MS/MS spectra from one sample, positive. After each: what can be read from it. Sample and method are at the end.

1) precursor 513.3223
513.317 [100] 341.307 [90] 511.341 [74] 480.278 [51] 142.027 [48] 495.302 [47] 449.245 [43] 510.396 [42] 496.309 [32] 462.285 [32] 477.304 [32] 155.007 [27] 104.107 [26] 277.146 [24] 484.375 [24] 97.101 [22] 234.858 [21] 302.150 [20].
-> Tentative composition C24H50O9P+. This scan alone may not settle the call. Some main peaks are unassigned, so the spectrum may be mixed. Eluted at 9.1 min.

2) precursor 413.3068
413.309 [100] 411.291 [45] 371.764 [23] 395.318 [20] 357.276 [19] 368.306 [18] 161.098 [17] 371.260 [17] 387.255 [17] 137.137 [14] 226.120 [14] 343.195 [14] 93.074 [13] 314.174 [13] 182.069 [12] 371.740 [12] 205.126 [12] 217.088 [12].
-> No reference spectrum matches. No formula scored well. Losses from the precursor: C3H6 to 371.260. Eluted at 9.1 min.

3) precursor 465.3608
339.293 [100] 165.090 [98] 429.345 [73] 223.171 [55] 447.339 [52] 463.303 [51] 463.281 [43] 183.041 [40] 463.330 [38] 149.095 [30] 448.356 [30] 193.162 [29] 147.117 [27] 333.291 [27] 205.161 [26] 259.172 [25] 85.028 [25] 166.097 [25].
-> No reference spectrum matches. No formula scored well. Eluted at 9.2 min.

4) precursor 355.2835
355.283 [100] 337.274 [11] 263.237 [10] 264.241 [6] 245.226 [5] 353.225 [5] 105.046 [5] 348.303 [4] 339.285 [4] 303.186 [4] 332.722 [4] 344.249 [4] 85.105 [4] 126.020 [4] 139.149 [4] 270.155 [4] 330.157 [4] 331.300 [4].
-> Tentatively the lipid MG 18:2 (C21H38O4, [M+H]+). Eluted at 9.2 min.

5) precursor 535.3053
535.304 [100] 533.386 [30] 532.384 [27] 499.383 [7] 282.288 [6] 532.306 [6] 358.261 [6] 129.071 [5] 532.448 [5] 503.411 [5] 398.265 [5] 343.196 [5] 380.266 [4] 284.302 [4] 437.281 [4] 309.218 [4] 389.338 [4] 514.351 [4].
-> Tentative composition C24H49NaO9P+. This scan alone may not settle the call. Eluted at 9.1 min.

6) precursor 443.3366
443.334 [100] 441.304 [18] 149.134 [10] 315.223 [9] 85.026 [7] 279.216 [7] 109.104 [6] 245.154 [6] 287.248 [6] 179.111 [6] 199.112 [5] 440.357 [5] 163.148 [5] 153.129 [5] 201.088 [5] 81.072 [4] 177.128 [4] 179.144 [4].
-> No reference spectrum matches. No formula scored well. Low-mass fragments fit 153.129 C10H17O+, 149.134 C11H17+. Eluted at 9.2 min.

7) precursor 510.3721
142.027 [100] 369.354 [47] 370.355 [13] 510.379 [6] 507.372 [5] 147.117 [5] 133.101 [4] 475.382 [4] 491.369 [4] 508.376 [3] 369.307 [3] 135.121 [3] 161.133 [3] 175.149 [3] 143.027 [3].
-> Likely CC(C)CCCC(C)C1CCC2C3CC=C4CC(OP(=O)(O)OCCN)CCC4(C)C3CCC12C or a close isomer (C29H52NO4P, [M+H]+). (p = 0.76). Eluted at 9.3 min.
Peaks:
369.354: C27H45+
147.117: C11H15+
133.101: C10H13+
Candidates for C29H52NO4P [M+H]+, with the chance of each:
CC(C)CCCC(C)C1CCC2C3CC=C4CC(OP(=O)(O)OCCN)CCC4(C)C3CCC12C (0.35)
not listed (0.65)

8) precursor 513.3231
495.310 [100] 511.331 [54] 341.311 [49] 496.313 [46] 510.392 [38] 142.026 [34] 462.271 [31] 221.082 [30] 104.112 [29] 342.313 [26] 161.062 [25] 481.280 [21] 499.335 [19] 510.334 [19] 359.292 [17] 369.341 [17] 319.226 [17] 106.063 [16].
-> Tentative composition C24H50O9P+. This scan alone may not settle the call. Eluted at 9.1 min.

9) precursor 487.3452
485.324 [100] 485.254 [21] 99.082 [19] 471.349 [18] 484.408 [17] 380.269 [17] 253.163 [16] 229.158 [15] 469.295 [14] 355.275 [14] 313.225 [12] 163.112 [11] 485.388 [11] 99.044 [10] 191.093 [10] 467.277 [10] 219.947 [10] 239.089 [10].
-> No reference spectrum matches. No formula scored well. Low-mass fragments fit 99.082 C6H11O+. Eluted at 9.3 min.

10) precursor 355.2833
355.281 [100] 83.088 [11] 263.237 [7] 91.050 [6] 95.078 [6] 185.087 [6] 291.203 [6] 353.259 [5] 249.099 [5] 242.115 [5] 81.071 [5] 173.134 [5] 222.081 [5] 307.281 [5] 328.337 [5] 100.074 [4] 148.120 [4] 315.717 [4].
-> Ion formula C21H39O4+; adduct and structure open. This scan alone may not settle the call. Eluted at 9.2 min.

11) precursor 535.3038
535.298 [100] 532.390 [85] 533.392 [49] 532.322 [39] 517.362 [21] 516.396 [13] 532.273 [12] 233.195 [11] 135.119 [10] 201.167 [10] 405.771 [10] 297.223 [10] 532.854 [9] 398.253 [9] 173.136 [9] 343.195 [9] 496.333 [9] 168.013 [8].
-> Tentative composition C24H49NaO9P+. This scan alone may not settle the call. Some main peaks are unassigned, so the spectrum may be mixed. Eluted at 9.2 min.

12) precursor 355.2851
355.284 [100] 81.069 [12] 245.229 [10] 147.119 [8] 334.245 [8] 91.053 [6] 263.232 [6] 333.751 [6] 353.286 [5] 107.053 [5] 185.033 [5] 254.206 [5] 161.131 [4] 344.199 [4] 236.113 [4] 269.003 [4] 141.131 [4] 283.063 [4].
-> Tentative composition C21H39O4+. Eluted at 9.2 min.

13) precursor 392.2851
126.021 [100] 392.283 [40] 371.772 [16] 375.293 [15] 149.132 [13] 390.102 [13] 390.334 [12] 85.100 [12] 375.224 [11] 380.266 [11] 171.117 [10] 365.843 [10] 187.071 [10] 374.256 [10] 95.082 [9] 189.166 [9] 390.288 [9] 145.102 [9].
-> [M+H]+ of C20H41NO4S; a weak lead is Tau-C18:0, CCCCCCCCCCCCCCCCCC(=O)NCCS(=O)(=O)O or something close to it. This scan alone may not settle the call. (p = 0.52). Eluted at 9.1 min.
Peaks:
392.283: C20H42NO4S+ (precursor)
189.166: C11H25S+
171.117: C13H15+
149.132: C11H17+
145.102: C11H13+
126.021: C2H8NO3S+
85.100: C6H13+
Candidates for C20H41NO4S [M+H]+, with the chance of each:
Tau-C18:0, CCCCCCCCCCCCCCCCCC(=O)NCCS(=O)(=O)O (0.52)
not listed (0.48)

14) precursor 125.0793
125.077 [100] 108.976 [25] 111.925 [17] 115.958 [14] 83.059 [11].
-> Reads as inorganic or metal-containing ion. This scan alone may not settle the call. (p = 0.71). Eluted at 9.2 min.

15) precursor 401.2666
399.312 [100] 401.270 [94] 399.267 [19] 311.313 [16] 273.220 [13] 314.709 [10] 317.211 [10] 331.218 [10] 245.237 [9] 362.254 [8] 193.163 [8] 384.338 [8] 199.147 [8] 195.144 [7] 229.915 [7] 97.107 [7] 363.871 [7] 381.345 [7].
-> Tentative composition C23H38NaO4+. This scan alone may not settle the call. Eluted at 9.2 min.

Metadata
Organism or sample type: Mus musculus
Acquired on: maXis
Run details: strain: C57Bl/6; time: 11 months; extract: ethanol-water (9:1); material: feces; genotype: Rag1 knockout; method: reverse phase C18, ESI positive, maXis Impact HD; treatment: high-fat diet; health: NASH, obese, no b or t cells; antibiotics: none
Dataset: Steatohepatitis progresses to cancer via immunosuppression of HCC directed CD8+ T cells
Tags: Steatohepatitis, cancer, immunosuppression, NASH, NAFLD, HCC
